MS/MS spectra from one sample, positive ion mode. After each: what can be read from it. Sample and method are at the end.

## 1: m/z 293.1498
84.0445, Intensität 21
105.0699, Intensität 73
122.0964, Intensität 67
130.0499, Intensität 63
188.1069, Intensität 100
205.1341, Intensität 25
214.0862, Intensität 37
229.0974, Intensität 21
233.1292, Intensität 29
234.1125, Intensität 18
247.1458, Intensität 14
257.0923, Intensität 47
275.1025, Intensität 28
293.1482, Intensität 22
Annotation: [M+H]+ of C15H20N2O4; best candidate, uncertain: 2-acetamido-5-oxo-5-(2-phenylethylamino)pentanoic acid, CC(=O)NC(CCC(=O)NCCc1ccccc1)C(=O)O. Likely class: Carboxylic acids and derivatives. RT = 4.8 min.
Annotated peaks: 293.1482 C15H21N2O4+ precursor; 234.1125 C13H16NO3+ (loss of C2H5NO); 233.1292 C13H17N2O2+ (loss of C2H4O2); 229.0974 C13H13N2O2+ (loss of C2H8O2); 214.0862 C13H12NO2+ (loss of C2H9NO2); 205.1341 C12H17N2O+ (loss of C3H4O3); 188.1069 C12H14NO+; 130.0499 C5H8NO3+; 122.0964 C8H12N+; 105.0699 C8H9+; 84.0445 C4H6NO+
Structure candidates for C15H20N2O4 [M+H]+, most likely first: 2-acetamido-5-oxo-5-(2-phenylethylamino)pentanoic acid, CC(=O)NC(CCC(=O)NCCc1ccccc1)C(=O)O (68%); not listed (32%)

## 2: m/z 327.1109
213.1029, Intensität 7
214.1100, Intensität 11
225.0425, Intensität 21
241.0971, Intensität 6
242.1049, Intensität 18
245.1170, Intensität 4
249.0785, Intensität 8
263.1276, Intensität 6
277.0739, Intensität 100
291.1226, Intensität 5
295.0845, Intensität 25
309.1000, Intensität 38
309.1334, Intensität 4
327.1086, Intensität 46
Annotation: C15H20ClN2O4+; most likely C15H19ClN2O4 as [M+H]+. No structure assigned. RT = 4.9 min.
Annotated peaks: 327.1086 C15H20ClN2O4+ precursor; 309.1000 C15H18ClN2O3+ (loss of H2O); 295.0845 C14H16ClN2O3+ (loss of CH4O); 277.0739 C14H14ClN2O2+ (loss of CH6O2); 263.1276 C15H19O4+ (loss of HClN2); 249.0785 C13H14ClN2O+ (loss of C2H6O3); 245.1170 C15H17O3+ (loss of H3ClN2O); 242.1049 C14H14N2O2+•; 241.0971 C14H13N2O2+ (loss of CH7ClO2); 225.0425 C10H10ClN2O2+; 214.1100 C13H14N2O+•; 213.1029 C13H13N2O+

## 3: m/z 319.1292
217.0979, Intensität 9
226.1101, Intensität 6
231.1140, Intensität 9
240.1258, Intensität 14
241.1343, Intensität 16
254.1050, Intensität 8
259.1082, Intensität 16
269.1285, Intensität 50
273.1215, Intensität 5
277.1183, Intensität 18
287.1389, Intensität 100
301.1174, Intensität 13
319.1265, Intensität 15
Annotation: Best ion formula, uncertain: C16H19N2O5+. RT = 4.8 min

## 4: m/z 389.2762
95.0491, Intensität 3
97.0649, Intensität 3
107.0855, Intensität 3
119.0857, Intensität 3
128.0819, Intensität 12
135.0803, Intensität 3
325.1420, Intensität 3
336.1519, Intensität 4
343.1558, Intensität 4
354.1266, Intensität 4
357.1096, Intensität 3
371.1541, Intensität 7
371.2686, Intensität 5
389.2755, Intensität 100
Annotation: Small ions: 135.0803 C9H11O+, 128.0819 C5H10N3O+, 119.0857 C9H11+, 107.0855 C8H11+, 97.0649 C6H9O+, 95.0491 C6H7O+. RT = 4.9 min

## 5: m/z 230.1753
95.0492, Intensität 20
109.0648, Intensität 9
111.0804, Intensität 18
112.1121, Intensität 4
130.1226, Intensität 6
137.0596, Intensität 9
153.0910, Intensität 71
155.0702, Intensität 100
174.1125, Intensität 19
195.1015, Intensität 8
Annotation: C12H24NO3+; most likely C12H23NO3 as [M+H]+. No structure assigned. RT = 4.8 min.
Annotated peaks: 174.1125 C8H16NO3+ (loss of C4H8); 153.0910 C9H13O2+ (loss of C3H11NO); 130.1226 C7H16NO+; 112.1121 C7H14N+; 111.0804 C7H11O+; 109.0648 C7H9O+; 95.0492 C6H7O+

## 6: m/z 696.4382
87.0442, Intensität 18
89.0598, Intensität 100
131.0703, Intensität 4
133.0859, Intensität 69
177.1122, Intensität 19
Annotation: Likely HO-PEG15-OH, OCCOCCOCCOCCOCCOCCOCCOCCOCCOCCOCCOCCOCCOCCOCCO (C30H62O16, [M+NH4]+). Likely class: Organooxygen compounds. RT = 4.9 min.
Annotated peaks: 177.1122 C8H17O4+ (piece *CCOCCOCCOCCO); 133.0859 C6H13O3+ (piece *CCOCCOCCO); 131.0703 C6H11O3+; 89.0598 C4H9O2+ (piece *CCOCCO); 87.0442 C4H7O2+
Structure candidates for C30H62O16 [M+NH4]+, most likely first: HO-PEG15-OH, OCCOCCOCCOCCOCCOCCOCCOCCOCCOCCOCCOCCOCCOCCOCCO (88%); not listed (12%)

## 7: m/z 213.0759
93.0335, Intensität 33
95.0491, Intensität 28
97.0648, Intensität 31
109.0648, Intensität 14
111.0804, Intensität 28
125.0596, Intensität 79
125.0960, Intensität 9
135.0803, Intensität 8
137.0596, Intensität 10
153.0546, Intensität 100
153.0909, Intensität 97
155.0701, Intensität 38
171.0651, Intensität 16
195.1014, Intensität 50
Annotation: C10H13O5+; most likely C10H12O5 as [M+H]+. No structure assigned. RT = 4.8 min.
Annotated peaks: 171.0651 C8H11O4+ (loss of C2H2O); 155.0701 C8H11O3+ (loss of C2H2O2); 153.0546 C8H9O3+ (loss of C2H4O2); 137.0596 C8H9O2+ (loss of C2H4O3); 135.0803 C9H11O+ (loss of CH2O4); 125.0960 C8H13O+ (loss of C2O4); 125.0596 C7H9O2+ (loss of C3H4O3); 111.0804 C7H11O+; 109.0648 C7H9O+; 97.0648 C6H9O+; 95.0491 C6H7O+; 93.0335 C6H5O+

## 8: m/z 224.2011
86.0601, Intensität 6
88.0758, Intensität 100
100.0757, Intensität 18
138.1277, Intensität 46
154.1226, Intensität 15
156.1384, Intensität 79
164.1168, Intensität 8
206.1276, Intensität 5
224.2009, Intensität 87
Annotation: C14H26NO+; most likely C14H25NO as [M+H]+. No structure assigned. RT = 4.9 min.
Annotated peaks: 224.2009 C14H26NO+ precursor; 156.1384 C9H18NO+ (loss of C5H8); 154.1226 C9H16NO+ (loss of C5H10); 138.1277 C9H16N+ (loss of C5H10O); 100.0757 C5H10NO+; 88.0758 C4H10NO+; 86.0601 C4H8NO+

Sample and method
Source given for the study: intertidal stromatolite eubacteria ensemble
Acquired on: Q Exactive
This injection: method: C18 reverse phase, positive ESI, Q Exactive; material: pool water (dissolved organic matter); site: S9; setting: marine water
Dataset: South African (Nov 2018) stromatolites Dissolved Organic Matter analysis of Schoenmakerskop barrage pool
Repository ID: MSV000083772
